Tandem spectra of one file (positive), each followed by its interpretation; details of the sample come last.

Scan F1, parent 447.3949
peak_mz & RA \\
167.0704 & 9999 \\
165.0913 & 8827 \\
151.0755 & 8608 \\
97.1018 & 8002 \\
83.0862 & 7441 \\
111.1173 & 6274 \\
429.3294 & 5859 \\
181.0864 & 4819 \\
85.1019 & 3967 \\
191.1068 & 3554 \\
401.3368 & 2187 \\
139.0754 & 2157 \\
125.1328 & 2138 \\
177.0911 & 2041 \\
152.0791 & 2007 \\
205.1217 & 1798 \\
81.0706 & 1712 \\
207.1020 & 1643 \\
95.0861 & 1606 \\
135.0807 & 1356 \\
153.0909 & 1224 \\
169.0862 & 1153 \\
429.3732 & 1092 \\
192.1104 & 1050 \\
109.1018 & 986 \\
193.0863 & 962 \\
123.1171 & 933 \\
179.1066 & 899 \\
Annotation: Low-mass fragments fit 135.0807 C9H11O+, 125.1328 C9H17+, 123.1171 C9H15+, 111.1173 C8H15+, 109.1018 C8H13+, 97.1018 C7H13+, 95.0861 C7H11+, 85.1019 C6H13+, 83.0862 C6H11+, 81.0706 C6H9+. Eluted at 526 s.

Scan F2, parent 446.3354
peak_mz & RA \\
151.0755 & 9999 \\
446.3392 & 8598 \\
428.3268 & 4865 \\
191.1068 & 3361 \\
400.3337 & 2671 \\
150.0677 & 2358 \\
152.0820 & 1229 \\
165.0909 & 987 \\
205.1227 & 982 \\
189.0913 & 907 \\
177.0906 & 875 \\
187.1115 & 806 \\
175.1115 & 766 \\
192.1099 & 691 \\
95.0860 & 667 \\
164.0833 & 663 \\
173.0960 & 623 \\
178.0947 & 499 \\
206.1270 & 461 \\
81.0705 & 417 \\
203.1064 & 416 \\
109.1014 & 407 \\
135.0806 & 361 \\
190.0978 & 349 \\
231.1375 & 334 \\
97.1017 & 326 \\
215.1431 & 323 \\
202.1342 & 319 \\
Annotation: Precursor loses H2O to 428.3268. Low-mass fragments fit 152.0820 C7H10N3O+, 95.0860 C7H11+. Candidate ion formulas, none certain: C24H45N3NaO3+ (86% of fragment height). Eluted at 524 s.

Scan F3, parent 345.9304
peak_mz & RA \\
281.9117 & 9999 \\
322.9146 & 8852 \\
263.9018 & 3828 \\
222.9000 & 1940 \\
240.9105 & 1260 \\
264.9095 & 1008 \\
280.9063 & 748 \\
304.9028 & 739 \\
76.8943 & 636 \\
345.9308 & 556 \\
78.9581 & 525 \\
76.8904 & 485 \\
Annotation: Reads as inorganic or metal-containing ion. Eluted at 530 s.

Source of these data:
Organism: Mus musculus
Instrument: Q Exactive
Method: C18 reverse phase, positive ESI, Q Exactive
Extract: methanol-water (4:1)
Health: healthy
Material: feces
Dataset: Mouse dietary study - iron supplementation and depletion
